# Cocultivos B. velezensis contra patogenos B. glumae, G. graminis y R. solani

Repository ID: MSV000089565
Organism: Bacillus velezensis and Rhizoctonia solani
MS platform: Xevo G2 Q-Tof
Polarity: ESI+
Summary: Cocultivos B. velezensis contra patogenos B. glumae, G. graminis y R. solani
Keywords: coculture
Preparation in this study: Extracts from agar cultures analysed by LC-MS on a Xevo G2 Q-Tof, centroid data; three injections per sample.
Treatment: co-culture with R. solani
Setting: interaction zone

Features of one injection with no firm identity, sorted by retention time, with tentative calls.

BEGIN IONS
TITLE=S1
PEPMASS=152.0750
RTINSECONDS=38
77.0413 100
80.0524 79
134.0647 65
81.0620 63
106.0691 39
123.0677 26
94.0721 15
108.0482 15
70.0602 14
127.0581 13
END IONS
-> Precursor loses H2O to 134.0647, CH2O2 to 106.0691, C2H5NO2 to 77.0413.

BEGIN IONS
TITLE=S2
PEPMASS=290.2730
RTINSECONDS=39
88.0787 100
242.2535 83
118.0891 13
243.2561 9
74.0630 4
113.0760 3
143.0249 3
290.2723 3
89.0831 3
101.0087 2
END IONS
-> Ion formula probably C16H36NO3+. Much of the strong signal is not assigned to this ion.

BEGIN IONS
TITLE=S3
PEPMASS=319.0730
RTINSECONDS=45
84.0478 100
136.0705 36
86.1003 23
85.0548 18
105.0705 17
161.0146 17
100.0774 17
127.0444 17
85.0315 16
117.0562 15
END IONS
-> Low-mass fragments fit 117.0562 C5H9O3+, 105.0705 C8H9+.

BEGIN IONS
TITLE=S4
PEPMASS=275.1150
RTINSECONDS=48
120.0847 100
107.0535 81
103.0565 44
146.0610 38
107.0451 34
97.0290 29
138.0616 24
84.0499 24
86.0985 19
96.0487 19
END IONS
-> Low-mass fragments fit 97.0290 C5H5O2+.

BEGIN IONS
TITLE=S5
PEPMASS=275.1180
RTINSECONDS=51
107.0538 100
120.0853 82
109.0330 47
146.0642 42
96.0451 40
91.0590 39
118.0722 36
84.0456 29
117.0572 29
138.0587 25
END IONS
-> Low-mass fragments fit 96.0451 C5H6NO+, 84.0456 C4H6NO+. Commonly read as 84.0456 (glutamate or glutamine fragment), though other structures fit.

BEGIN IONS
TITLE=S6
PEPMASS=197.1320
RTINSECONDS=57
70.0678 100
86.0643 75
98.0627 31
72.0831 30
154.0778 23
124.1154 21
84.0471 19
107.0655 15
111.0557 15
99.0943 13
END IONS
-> Not annotated.

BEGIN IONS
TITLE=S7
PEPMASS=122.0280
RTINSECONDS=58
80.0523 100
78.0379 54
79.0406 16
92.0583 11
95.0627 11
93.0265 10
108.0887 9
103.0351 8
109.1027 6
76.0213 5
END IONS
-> Ion formula probably C3H8NO2S+. Much of the strong signal is not assigned to this ion.

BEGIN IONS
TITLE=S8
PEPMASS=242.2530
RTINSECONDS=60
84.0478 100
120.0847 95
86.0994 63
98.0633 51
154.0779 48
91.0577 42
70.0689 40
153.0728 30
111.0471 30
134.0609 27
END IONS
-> No confident match or formula.

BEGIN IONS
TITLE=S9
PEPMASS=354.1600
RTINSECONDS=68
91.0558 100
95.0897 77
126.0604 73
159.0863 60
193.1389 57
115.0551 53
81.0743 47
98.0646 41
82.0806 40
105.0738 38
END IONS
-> Low-mass fragments fit 115.0551 C9H7+.

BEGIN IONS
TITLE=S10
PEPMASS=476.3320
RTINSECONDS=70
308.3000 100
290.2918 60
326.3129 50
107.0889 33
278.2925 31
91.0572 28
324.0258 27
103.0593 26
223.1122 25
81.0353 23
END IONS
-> Not annotated.

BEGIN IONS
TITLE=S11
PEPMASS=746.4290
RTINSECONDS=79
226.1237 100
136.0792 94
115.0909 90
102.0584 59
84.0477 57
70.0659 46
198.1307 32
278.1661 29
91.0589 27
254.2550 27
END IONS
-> Low-mass fragments fit 70.0659 C4H8N+. Commonly read as 70.0659 (proline immonium), though other structures fit.

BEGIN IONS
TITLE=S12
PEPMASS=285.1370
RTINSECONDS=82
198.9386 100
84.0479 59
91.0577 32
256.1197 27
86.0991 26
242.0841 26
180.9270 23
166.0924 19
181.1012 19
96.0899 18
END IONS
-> Unassigned.

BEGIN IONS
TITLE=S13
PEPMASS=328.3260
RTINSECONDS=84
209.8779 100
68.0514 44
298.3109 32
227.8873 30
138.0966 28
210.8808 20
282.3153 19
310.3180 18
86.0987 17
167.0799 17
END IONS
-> Not annotated.

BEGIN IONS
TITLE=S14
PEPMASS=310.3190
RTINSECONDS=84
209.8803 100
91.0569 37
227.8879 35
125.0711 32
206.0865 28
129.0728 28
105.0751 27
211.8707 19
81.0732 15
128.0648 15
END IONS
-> No annotation.

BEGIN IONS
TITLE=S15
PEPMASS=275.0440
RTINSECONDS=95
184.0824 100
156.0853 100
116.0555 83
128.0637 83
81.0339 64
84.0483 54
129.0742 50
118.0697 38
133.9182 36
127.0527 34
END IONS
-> Low-mass fragments fit 81.0339 C5H5O+.
